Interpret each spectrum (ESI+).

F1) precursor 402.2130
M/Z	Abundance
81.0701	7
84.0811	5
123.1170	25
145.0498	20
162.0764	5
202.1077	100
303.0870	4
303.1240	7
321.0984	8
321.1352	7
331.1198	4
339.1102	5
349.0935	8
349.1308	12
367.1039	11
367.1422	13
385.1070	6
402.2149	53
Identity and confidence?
Fragments with one fitting formula: 145.0498 C6H9O4+, 123.1170 C9H15+, 81.0701 C6H9+. Ranked ion formulas (unconfirmed): C19H32NO8+ 0.43. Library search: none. It comes off at 195 s.

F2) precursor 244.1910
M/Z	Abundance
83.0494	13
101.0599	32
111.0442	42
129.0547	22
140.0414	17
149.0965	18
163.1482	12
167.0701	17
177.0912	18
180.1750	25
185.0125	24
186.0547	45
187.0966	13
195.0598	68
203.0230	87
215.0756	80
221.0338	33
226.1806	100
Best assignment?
Tentative composition C13H26NO3+. It comes off at 443 s.

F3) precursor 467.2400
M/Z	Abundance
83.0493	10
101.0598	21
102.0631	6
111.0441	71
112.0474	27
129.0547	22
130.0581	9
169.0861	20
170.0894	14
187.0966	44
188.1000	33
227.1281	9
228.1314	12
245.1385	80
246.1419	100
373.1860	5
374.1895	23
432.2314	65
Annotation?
Fragments with one fitting formula: 129.0547 C6H9O3+, 111.0441 C6H7O2+, 101.0598 C5H9O2+, 83.0493 C5H7O+. No formula scored well. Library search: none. It comes off at 433 s.

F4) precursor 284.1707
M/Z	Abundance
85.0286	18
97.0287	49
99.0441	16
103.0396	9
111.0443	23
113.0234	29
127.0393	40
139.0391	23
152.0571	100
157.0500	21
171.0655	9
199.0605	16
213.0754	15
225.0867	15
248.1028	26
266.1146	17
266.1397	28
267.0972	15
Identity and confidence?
No formula scored well. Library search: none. It comes off at 57 s.

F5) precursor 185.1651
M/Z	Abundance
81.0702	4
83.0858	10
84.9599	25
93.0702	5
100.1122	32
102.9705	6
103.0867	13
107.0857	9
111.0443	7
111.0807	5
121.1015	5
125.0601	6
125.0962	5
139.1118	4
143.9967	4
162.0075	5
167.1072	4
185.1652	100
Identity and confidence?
Tentative composition C10H21N2O+. It comes off at 382 s.
Assigned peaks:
  185.1652 precursor
  139.1118 C9H15O+
  125.0962 C8H13O+
  121.1015 C9H13+
  111.0807 C7H11O+
  107.0857 C8H11+
  103.0867 C4H11N2O+
  100.1122 C6H14N+
  93.0702 C7H9+
  83.0858 C6H11+
  81.0702 C6H9+

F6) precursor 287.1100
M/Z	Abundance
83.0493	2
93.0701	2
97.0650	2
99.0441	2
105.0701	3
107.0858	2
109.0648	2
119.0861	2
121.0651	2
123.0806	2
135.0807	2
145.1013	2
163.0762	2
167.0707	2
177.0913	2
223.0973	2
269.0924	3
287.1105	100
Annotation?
C11H20NaO7+; most likely C11H20O7 as [M+Na]+. No structure assigned. This ion alone may not settle the call. It comes off at 231 s.
Assigned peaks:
  287.1105 precursor
  167.0707 C9H11O3+
  163.0762 C10H11O2+
  145.1013 C11H13+
  135.0807 C9H11O+
  123.0806 C8H11O+
  121.0651 C8H9O+
  119.0861 C9H11+
  109.0648 C7H9O+
  107.0858 C8H11+
  105.0701 C8H9+
  99.0441 C5H7O2+
  97.0650 C6H9O+
  93.0701 C7H9+
  83.0493 C5H7O+

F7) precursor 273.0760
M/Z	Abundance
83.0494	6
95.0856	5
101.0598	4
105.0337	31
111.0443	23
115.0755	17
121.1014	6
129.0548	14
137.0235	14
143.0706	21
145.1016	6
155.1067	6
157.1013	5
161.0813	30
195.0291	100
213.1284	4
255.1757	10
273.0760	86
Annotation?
C15H13O5+; most likely C15H12O5 as [M+H]+. No structure assigned. Likely class: Benzene and substituted derivatives. A better scan would help confirm this. It comes off at 495 s.
Assigned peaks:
  273.0760 precursor
  195.0291 C9H7O5+
  157.1013 C12H13+
  137.0235 C7H5O3+
  111.0443 C6H7O2+
  105.0337 C7H5O+
  83.0494 C5H7O+

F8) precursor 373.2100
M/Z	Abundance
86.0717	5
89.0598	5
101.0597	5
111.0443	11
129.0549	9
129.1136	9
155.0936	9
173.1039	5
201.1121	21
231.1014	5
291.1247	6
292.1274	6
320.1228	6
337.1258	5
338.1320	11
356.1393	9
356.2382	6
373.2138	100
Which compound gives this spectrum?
Fragments with one fitting formula: 129.1136 C5H13N4+, 129.0549 C6H9O3+, 111.0443 C6H7O2+, 101.0597 C5H9O2+, 89.0598 C4H9O2+, 86.0717 C3H8N3+. No formula scored well. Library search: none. It comes off at 264 s.

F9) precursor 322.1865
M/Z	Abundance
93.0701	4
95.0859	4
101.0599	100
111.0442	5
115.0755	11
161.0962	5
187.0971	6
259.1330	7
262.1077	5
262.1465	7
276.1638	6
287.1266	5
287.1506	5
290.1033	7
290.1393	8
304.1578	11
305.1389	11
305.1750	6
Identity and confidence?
C14H28NO7+; most likely C14H24O7 as [M+NH4]+. No structure assigned. It comes off at 390 s.
Assigned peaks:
  287.1506 C14H23O6+
  187.0971 C9H15O4+
  161.0962 C11H13O+
  115.0755 C6H11O2+
  111.0442 C6H7O2+
  101.0599 C5H9O2+
  95.0859 C7H11+
  93.0701 C7H9+

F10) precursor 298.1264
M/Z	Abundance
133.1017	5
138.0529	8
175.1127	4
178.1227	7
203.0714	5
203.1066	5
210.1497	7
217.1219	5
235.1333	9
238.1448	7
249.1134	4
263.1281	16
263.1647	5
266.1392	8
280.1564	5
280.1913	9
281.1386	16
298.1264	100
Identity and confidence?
Fragments with one fitting formula: 133.1017 C10H13+. No formula scored well. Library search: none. It comes off at 383 s.

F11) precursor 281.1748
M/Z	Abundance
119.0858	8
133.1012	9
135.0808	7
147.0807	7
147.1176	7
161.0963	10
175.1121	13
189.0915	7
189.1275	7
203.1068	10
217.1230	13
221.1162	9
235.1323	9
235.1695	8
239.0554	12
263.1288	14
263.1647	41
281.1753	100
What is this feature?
C16H25O4+; most likely C16H24O4 as [M+H]+. No structure assigned. It comes off at 338 s.
Assigned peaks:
  281.1753 precursor
  263.1647 C16H23O3+
  235.1695 C15H23O2+
  217.1230 C14H17O2+
  203.1068 C13H15O2+
  189.1275 C13H17O+
  175.1121 C12H15O+
  161.0963 C11H13O+
  147.1176 C11H15+
  147.0807 C10H11O+
  135.0808 C9H11O+
  133.1012 C10H13+
  119.0858 C9H11+

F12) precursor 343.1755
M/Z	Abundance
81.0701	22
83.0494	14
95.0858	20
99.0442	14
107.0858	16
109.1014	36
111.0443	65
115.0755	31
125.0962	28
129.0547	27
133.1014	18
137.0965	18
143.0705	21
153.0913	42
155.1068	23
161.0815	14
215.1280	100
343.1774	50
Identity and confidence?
Tentative composition C17H27O7+. It comes off at 489 s.
Ranked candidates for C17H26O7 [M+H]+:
  COC1COC2C(OC(=O)C3CCC(C)(C(=O)O)C3(C)C)COC12, p=13%
  not listed, p=87%
Assigned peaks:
  343.1774 precursor
  215.1280 C11H19O4+
  161.0815 C7H13O4+
  155.1068 C9H15O2+
  153.0913 C9H13O2+
  143.0705 C7H11O3+
  137.0965 C9H13O+
  133.1014 C10H13+
  129.0547 C6H9O3+
  125.0962 C8H13O+
  115.0755 C6H11O2+
  111.0443 C6H7O2+
  109.1014 C8H13+
  107.0858 C8H11+
  99.0442 C5H7O2+
  95.0858 C7H11+
  83.0494 C5H7O+
  81.0701 C6H9+

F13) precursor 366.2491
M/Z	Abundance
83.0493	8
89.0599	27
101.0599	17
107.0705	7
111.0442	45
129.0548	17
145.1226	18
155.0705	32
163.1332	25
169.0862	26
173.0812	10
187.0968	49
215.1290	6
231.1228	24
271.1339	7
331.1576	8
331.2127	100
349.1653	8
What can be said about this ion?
Tentatively CCCCOCCOCCOC(=O)CCCCC(=O)OCCOC or a related isomer (C17H32O7, [M+NH4]+). It comes off at 492 s.
Assigned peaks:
  331.2127 C17H31O6+
  187.0968 C9H15O4+
  173.0812 C8H13O4+
  169.0862 C9H13O3+
  163.1332 C8H19O3+
  155.0705 C8H11O3+
  145.1226 C8H17O2+
  129.0548 C6H9O3+
  111.0442 C6H7O2+
  107.0705 C4H11O3+
  101.0599 C5H9O2+
  89.0599 C4H9O2+
  83.0493 C5H7O+

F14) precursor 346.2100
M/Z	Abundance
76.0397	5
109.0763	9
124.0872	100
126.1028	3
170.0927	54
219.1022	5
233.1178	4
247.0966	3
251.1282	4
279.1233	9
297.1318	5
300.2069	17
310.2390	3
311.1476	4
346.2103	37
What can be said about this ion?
Fragments with one fitting formula: 170.0927 C7H12N3O2+, 124.0872 C6H10N3+, 109.0763 C6H9N2+, 76.0397 C2H6NO2+. No formula scored well. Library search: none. It comes off at 403 s.

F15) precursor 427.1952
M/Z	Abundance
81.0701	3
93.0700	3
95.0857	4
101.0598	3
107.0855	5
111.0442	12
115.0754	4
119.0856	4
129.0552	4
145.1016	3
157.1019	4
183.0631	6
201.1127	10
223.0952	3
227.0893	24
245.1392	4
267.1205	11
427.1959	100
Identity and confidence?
C19H32NaO9+; most likely C19H32O9 as [M+Na]+. No structure assigned. It comes off at 498 s.
Assigned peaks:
  427.1959 precursor
  267.1205 C12H20NaO5+
  245.1392 C12H21O5+
  227.0893 C9H16NaO5+
  223.0952 C10H16NaO4+
  201.1127 C10H17O4+
  183.0631 C7H12NaO4+
  157.1019 C12H13+
  145.1016 C11H13+
  129.0552 C6H9O3+
  119.0856 C9H11+
  115.0754 C6H11O2+
  111.0442 C6H7O2+
  107.0855 C8H11+
  101.0598 C5H9O2+
  95.0857 C7H11+
  93.0700 C7H9+
  81.0701 C6H9+

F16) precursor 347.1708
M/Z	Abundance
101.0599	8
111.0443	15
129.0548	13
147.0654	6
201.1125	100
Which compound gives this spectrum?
C16H27O8+; most likely C16H26O8 as [M+H]+. No structure assigned. It comes off at 403 s.
Ranked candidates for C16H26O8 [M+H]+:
  6-[4-(5-carboxypentanoyloxy)butoxy]-6-oxohexanoic acid, O=C(O)CCCCC(=O)OCCCCOC(=O)CCCCC(=O)O, p=46%
  6-[3-(5-carboxypentanoyloxy)butoxy]-6-oxohexanoic acid, CC(CCOC(=O)CCCCC(=O)O)OC(=O)CCCCC(=O)O, p=15%
  CC(COC(=O)CCCCC(=O)O)COC(=O)CCCCC(=O)O, p=5%
  not listed, p=34%
Assigned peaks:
  201.1125 C10H17O4+
  147.0654 C6H11O4+
  129.0548 C6H9O3+
  111.0443 C6H7O2+
  101.0599 C5H9O2+

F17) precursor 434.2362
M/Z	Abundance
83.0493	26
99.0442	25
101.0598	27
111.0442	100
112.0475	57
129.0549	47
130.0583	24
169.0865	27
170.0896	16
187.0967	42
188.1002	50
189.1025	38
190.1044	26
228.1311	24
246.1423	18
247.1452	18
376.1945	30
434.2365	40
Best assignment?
Tentative composition C18H37NNaO9+. This ion alone may not settle the call. It comes off at 434 s.
Assigned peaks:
  434.2365 precursor
  376.1945 C15H31NNaO8+
  187.0967 C9H15O4+
  169.0865 C9H13O3+
  129.0549 C6H9O3+
  111.0442 C6H7O2+
  101.0598 C5H9O2+
  99.0442 C5H7O2+
  83.0493 C5H7O+

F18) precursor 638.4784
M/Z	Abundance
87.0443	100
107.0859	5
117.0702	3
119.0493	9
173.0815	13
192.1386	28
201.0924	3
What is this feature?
Ranked ion formulas (unconfirmed): C40H64NO5+ 0.83; C33H69NO8P+ 0.10. Assuming C40H64NO5+: peaks explained: 192.1386 C12H18NO+, 173.0815 C8H13O4+, 119.0493 C8H7O+, 107.0859 C8H11+, 87.0443 C4H7O2+. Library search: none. It comes off at 469 s.

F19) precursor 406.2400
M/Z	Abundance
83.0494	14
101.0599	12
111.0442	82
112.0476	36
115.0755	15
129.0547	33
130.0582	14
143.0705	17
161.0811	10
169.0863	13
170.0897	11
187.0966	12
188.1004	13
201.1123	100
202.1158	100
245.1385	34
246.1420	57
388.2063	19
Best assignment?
Fragments with one fitting formula: 143.0705 C7H11O3+, 129.0547 C6H9O3+, 115.0755 C6H11O2+, 111.0442 C6H7O2+, 101.0599 C5H9O2+, 83.0494 C5H7O+. No formula scored well. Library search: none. It comes off at 488 s.

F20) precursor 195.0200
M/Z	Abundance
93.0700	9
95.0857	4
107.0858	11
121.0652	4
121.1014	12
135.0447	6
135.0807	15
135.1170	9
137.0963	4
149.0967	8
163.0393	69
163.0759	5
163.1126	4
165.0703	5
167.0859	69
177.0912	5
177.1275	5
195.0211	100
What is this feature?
No formula scored well. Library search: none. It comes off at 465 s.

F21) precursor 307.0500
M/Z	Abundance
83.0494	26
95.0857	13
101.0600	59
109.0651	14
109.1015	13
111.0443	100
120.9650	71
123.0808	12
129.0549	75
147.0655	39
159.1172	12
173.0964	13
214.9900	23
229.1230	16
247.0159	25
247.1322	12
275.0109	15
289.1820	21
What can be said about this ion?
Fragments with one fitting formula: 147.0655 C6H11O4+, 129.0549 C6H9O3+, 123.0808 C8H11O+, 111.0443 C6H7O2+, 109.1015 C8H13+, 109.0651 C7H9O+, 101.0600 C5H9O2+, 95.0857 C7H11+, 83.0494 C5H7O+. No formula scored well. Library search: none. It comes off at 472 s.

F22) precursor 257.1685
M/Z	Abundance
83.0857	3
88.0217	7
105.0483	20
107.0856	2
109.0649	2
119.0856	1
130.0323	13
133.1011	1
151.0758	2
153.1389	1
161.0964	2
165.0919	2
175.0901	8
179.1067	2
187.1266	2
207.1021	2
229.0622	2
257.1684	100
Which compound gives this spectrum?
Ranked ion formulas (unconfirmed): C13H25N2OS+ 0.52. If right, neutral C13H24N2OS, [M+H]+. Assuming C13H25N2OS+: fragment formulas: 187.1266 C9H19N2S+, 175.0901 C7H15N2OS+, 153.1389 C9H17N2+, 133.1011 C10H13+, 130.0323 C5H8NOS+, 119.0856 C9H11+, 109.0649 C7H9O+, 107.0856 C8H11+, 105.0483 C3H9N2S+, 88.0217 C3H6NS+, 83.0857 C6H11+. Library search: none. It comes off at 303 s.

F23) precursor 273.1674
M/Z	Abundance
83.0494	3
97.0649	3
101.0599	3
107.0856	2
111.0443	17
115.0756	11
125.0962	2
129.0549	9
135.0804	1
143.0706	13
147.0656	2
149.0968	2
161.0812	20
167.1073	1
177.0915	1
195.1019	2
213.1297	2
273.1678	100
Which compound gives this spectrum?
C12H26NaO5+; most likely C12H26O5 as [M+Na]+. No structure assigned. This ion alone may not settle the call. It comes off at 339 s.
Assigned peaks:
  273.1678 precursor
  167.1073 C10H15O2+
  161.0812 C7H13O4+
  149.0968 C10H13O+
  147.0656 C6H11O4+
  143.0706 C7H11O3+
  135.0804 C9H11O+
  129.0549 C6H9O3+
  125.0962 C8H13O+
  115.0756 C6H11O2+
  111.0443 C6H7O2+
  107.0856 C8H11+
  101.0599 C5H9O2+
  97.0649 C6H9O+
  83.0494 C5H7O+

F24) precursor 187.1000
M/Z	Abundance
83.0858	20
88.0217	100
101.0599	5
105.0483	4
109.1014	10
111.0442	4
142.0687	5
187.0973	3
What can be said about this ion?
Fragments with one fitting formula: 109.1014 C8H13+, 83.0858 C6H11+. No formula scored well. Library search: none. It comes off at 439 s.

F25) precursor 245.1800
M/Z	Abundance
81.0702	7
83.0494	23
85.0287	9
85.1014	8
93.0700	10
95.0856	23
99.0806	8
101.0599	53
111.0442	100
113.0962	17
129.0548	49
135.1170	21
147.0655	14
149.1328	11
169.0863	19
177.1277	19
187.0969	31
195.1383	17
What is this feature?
Fragments with one fitting formula: 95.0856 C7H11+, 85.1014 C6H13+, 81.0702 C6H9+. No formula scored well. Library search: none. It comes off at 489 s.

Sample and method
Source given for the study: environmental samples
MS platform: Q Exactive
This injection: setting: coral reef, Moorea; material: reef seawater dissolved organic matter (PPL extract); extract: solid-phase extraction (PPL)
Title: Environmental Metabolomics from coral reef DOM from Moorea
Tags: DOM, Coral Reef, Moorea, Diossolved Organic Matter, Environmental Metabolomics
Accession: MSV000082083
